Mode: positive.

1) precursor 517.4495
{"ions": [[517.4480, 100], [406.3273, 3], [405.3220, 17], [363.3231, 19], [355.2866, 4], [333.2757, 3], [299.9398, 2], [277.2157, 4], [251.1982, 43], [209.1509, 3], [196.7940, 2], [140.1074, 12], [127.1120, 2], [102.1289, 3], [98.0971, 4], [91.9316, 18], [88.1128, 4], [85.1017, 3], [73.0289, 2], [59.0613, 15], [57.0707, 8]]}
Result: Fragments with one fitting formula: 102.1289 C6H16N+, 98.0971 C6H12N+, 88.1128 C5H14N+, 85.1017 C6H13+, 73.0289 C3H5O2+, 59.0613 C2H7N2+, 57.0707 C4H9+. tR 7.4 min.

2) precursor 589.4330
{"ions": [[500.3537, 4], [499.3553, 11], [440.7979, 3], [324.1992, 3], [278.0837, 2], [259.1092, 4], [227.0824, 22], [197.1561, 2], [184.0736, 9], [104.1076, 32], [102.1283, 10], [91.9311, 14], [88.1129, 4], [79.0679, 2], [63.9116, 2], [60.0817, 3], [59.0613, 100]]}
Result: Fragments with one fitting formula: 104.1076 C5H14NO+, 102.1283 C6H16N+, 59.0613 C2H7N2+. Commonly read as 104.1076 (choline), though other structures fit. tR 7.6 min.

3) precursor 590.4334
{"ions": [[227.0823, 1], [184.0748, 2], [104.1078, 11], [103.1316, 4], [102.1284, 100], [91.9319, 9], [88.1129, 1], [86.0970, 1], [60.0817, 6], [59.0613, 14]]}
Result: Fragments with one fitting formula: 104.1078 C5H14NO+, 102.1284 C6H16N+, 60.0817 C3H10N+, 59.0613 C2H7N2+. tR 7.4 min.

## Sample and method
Organism or sample type: Homo sapiens
MS platform: Q-Exactive
Preparation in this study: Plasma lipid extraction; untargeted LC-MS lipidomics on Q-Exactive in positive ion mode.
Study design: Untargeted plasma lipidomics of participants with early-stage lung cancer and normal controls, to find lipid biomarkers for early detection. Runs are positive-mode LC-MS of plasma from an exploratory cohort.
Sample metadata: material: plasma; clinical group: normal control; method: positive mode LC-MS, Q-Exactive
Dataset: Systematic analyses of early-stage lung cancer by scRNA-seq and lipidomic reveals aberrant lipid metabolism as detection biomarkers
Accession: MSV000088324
